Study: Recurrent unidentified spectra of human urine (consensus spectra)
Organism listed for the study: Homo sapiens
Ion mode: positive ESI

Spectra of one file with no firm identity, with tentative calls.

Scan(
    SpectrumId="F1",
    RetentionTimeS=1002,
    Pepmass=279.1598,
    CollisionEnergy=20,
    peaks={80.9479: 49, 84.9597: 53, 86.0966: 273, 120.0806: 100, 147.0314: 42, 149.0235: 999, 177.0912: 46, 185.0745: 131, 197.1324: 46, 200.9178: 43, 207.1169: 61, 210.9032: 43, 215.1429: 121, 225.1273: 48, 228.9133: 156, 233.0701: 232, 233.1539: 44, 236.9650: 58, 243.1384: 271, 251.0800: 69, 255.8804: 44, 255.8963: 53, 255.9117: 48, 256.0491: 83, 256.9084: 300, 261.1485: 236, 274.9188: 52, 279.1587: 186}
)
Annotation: Precursor loses H2O to 261.1485, 2 H2O to 243.1384, CH2O2 + H2O to 215.1429. Low-mass fragments fit 120.0806 C8H10N+, 86.0966 C5H12N+. Often a marker: 86.0966 (leucine or isoleucine immonium); isomers are possible. No confident formula. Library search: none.

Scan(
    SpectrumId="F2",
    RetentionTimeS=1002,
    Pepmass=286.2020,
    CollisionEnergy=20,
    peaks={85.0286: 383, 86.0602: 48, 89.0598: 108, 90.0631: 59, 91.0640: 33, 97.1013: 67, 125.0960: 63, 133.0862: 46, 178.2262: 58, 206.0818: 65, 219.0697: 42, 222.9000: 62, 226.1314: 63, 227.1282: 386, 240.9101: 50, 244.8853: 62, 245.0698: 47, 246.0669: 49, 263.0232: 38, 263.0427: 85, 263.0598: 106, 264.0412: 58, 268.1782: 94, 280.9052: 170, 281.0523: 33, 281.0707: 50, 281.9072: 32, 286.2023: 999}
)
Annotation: Ion formula C15H28NO4+; adduct and structure open.

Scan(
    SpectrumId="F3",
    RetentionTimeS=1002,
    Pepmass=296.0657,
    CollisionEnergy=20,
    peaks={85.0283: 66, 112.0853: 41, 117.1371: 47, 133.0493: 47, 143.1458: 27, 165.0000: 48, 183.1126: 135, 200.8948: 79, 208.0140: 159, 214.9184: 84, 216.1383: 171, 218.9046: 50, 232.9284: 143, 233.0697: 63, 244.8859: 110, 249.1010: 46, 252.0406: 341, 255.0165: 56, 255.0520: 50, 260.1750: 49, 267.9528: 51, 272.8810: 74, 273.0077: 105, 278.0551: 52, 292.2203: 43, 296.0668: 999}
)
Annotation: Precursor loses H2O to 278.0551. Low-mass fragments fit 85.0283 C4H5O2+. No confident formula. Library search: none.

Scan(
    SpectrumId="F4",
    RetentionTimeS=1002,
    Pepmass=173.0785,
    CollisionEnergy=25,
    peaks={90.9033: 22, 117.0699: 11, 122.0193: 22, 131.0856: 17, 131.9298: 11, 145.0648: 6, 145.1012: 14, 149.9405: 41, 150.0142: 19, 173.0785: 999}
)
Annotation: Tentative composition C6H14NaO4+. This spectrum alone may not be enough to confirm it.

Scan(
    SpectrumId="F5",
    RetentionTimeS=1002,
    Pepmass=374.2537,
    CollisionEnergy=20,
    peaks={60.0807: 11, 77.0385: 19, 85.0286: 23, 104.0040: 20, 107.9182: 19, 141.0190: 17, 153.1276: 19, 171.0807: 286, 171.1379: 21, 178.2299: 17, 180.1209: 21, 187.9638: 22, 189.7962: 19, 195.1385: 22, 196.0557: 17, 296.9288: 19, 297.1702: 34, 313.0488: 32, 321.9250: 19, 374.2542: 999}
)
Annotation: Low-mass fragments fit 171.1379 C10H19O2+, 153.1276 C10H17O+, 85.0286 C4H5O2+, 77.0385 C6H5+. Tentative formulas, best first: C19H36NO6+ (50% of fragment height). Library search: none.

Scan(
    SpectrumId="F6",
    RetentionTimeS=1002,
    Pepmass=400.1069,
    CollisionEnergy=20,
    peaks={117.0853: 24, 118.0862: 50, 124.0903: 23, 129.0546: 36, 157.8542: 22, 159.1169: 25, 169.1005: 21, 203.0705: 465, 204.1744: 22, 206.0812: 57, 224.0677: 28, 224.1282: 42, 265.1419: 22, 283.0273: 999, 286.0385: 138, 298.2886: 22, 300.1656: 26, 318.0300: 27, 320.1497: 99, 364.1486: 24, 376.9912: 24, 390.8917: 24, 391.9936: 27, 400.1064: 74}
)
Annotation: Tentative formulas, best first: C17H22NO8S+ (72% of fragment height). Under C17H22NO8S+: fragment formulas: 320.1497 C17H22NO5+, 286.0385 C11H12NO6S+, 283.0273 C12H11O6S+, 224.1282 C12H18NO3+, 206.0812 C11H12NO3+, 203.0705 C12H11O3+, 118.0862 C5H12NO2+. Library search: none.

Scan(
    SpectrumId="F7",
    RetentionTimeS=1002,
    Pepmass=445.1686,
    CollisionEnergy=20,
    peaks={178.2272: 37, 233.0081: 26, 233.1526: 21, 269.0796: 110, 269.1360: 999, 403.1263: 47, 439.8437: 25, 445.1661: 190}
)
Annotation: Tentative composition C18H30NaO11+.
Peak assignments: m/z 269.1360 C12H22NaO5+; m/z 445.1661 C18H30NaO11+ precursor

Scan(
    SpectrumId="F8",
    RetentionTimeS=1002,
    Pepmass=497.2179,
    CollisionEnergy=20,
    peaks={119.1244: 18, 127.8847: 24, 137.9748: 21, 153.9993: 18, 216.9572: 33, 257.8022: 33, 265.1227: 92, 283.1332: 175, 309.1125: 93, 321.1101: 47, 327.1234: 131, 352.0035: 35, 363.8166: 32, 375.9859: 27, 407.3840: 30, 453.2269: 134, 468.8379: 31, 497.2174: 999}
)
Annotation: Tentative formulas, best first: C28H33O8+ (46% of fragment height). The first would be C28H32O8 as [M+H]+. Under C28H33O8+: assigned ions: 453.2269 C27H33O6+, 327.1234 C19H19O5+, 309.1125 C19H17O4+, 283.1332 C18H19O3+, 265.1227 C18H17O2+. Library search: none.

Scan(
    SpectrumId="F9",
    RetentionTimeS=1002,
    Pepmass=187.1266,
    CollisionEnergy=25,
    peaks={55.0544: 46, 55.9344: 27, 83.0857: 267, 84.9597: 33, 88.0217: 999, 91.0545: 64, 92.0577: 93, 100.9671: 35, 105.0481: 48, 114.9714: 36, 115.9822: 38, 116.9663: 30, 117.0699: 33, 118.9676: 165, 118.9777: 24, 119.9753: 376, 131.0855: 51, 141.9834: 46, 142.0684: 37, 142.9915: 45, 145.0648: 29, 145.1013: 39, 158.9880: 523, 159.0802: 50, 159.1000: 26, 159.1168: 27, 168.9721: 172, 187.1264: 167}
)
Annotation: Tentative composition C9H19N2S+. This spectrum alone may not be enough to confirm it.
Peak assignments: m/z 55.0544 C4H7+; m/z 83.0857 C6H11+; m/z 88.0217 C3H6NS+ (C6H13N lost); m/z 91.0545 C7H7+ (C2H12N2S lost); m/z 105.0481 C3H9N2S+ (C6H10 lost); m/z 187.1264 C9H19N2S+ precursor
Candidates for C9H18N2S [M+H]+, with the chance of each: 3-cyclohexyl-1,1-dimethylthiourea, CN(C)C(=S)NC1CCCCC1 0.52; none of these 0.48

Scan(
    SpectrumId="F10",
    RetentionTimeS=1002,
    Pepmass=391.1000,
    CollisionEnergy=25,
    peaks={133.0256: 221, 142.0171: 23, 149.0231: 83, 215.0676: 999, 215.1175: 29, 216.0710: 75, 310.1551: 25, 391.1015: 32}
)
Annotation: C17H20NaO9+; most likely C17H20O9 as [M+Na]+. No structure assigned. Class: Organooxygen compounds.
Peak assignments: m/z 133.0256 C6H6NaO2+; m/z 149.0231 C8H5O3+; m/z 215.0676 C11H12NaO3+; m/z 391.1015 C17H20NaO9+ precursor

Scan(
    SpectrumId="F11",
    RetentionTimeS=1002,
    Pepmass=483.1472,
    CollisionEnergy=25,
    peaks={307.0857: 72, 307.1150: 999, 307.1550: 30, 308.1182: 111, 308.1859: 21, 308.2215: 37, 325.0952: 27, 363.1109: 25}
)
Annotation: Ion formula C20H28NaO12+; adduct and structure open. A better scan would help confirm this.
Peak assignments: m/z 307.1150 C14H20NaO6+

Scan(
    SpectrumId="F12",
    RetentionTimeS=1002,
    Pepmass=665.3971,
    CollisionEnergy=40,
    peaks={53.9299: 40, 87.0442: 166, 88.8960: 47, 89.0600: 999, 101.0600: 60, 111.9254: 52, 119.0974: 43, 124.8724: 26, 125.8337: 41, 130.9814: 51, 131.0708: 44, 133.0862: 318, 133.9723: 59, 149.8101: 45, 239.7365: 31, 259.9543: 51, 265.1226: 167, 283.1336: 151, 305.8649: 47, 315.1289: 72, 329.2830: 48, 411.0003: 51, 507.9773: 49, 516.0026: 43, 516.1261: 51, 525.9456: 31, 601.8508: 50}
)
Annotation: Low-mass fragments fit 133.0862 C6H13O3+, 101.0600 C5H9O2+, 89.0600 C4H9O2+, 87.0442 C4H7O2+. Often a marker: 133.0862 (polyethylene glycol unit), 89.0600 (polyethylene glycol unit); isomers are possible. No confident formula. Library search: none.

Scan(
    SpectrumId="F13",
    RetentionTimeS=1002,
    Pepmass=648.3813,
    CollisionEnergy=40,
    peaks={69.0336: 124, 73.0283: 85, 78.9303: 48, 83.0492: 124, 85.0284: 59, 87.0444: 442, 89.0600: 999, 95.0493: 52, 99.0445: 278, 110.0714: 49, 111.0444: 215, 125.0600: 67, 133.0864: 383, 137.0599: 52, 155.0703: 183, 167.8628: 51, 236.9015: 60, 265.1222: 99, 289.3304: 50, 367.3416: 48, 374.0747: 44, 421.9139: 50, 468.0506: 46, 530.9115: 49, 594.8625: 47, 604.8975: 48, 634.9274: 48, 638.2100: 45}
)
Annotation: C28H58NO15+; most likely C28H54O15 as [M+NH4]+. No structure assigned.
Peak assignments: m/z 69.0336 C4H5O+; m/z 73.0283 C3H5O2+; m/z 83.0492 C5H7O+; m/z 85.0284 C4H5O2+; m/z 87.0444 C4H7O2+; m/z 89.0600 C4H9O2+; m/z 95.0493 C6H7O+; m/z 99.0445 C5H7O2+; m/z 111.0444 C6H7O2+; m/z 125.0600 C7H9O2+; m/z 133.0864 C6H13O3+; m/z 137.0599 C8H9O2+; m/z 155.0703 C8H11O3+; m/z 265.1222 C18H17O2+

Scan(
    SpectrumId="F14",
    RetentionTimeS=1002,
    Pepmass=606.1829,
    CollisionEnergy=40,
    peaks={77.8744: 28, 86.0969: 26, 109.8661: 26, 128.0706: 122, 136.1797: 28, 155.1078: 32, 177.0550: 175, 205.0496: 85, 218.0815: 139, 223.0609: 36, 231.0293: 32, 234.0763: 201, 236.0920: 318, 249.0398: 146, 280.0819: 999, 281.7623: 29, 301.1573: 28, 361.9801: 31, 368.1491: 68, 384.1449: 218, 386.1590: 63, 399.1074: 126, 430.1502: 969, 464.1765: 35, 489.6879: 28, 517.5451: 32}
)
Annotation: Precursor loses C6H8O6 to 430.1502. Tentative formulas, best first: C28H32NO14+ (87% of fragment height). Under C28H32NO14+: main product ions: 430.1502 C22H24NO8+, 399.1074 C21H19O8+, 384.1449 C21H22NO6+, 368.1491 C21H22NO5+, 280.0819 C13H14NO6+, 249.0398 C12H9O6+, 236.0920 C12H14NO4+, 234.0763 C12H12NO4+, 218.0815 C12H12NO3+, 205.0496 C11H9O4+, 177.0550 C10H9O3+. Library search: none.

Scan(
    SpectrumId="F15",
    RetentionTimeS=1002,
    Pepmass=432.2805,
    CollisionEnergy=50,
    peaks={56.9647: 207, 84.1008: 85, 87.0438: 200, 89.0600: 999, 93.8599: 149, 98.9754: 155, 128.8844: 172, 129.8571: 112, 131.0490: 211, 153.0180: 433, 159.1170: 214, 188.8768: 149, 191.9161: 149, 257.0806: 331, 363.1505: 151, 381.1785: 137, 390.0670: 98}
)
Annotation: Tentative composition C18H42NO10+. A better scan would help confirm this.
Peak assignments: m/z 87.0438 C4H7O2+; m/z 89.0600 C4H9O2+; m/z 131.0490 C9H7O+; m/z 153.0180 C7H5O4+; m/z 159.1170 C12H15+

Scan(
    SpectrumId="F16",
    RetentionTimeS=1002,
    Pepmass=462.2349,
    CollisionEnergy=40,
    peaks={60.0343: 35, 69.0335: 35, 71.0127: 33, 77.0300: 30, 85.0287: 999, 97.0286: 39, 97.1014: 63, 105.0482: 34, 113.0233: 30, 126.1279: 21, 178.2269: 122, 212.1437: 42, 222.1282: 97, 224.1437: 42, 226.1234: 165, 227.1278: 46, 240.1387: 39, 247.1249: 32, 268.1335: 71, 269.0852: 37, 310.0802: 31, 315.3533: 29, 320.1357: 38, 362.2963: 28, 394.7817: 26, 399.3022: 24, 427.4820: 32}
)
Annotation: Tentative composition C21H36NO10+.
Peak assignments: m/z 85.0287 C4H5O2+; m/z 97.1014 C7H13+; m/z 212.1437 C15H18N+; m/z 222.1282 C16H16N+; m/z 224.1437 C16H18N+; m/z 226.1234 C15H16NO+

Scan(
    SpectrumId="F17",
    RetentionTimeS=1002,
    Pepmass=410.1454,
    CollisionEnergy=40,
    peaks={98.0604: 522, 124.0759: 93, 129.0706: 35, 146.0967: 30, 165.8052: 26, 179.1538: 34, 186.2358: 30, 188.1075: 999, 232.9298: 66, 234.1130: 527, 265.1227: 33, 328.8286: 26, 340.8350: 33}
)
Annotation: C19H24NO9+; most likely C19H23NO9 as [M+H]+. No structure assigned.
Peak assignments: m/z 98.0604 C5H8NO+; m/z 124.0759 C7H10NO+; m/z 188.1075 C12H14NO+; m/z 234.1130 C13H16NO3+
Candidates for C19H23NO9 [M+H]+, with the chance of each: O=C1CCCC(C(C(=O)OC2OC(C(=O)O)C(O)C(O)C2O)c2ccccc2)N1 0.11; none of these 0.89

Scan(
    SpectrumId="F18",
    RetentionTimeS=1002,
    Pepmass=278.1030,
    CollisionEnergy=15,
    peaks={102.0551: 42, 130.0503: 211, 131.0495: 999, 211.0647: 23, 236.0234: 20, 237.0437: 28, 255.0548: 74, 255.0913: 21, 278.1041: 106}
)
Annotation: Tentative formulas, best first: C14H16NO5+ (44% of fragment height). The first would be C14H15NO5 as [M+H]+. Under C14H16NO5+: main product ions: 131.0495 C9H7O+, 130.0503 C5H8NO3+, 102.0551 C4H8NO2+. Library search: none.

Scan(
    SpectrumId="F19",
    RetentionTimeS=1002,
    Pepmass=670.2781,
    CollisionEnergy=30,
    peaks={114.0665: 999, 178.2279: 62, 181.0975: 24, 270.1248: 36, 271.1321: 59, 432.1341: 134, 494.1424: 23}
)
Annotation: Low-mass fragments fit 114.0665 C4H8N3O+. Tentative formulas, best first: C32H45N3NaO9S+ (58% of fragment height). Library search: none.
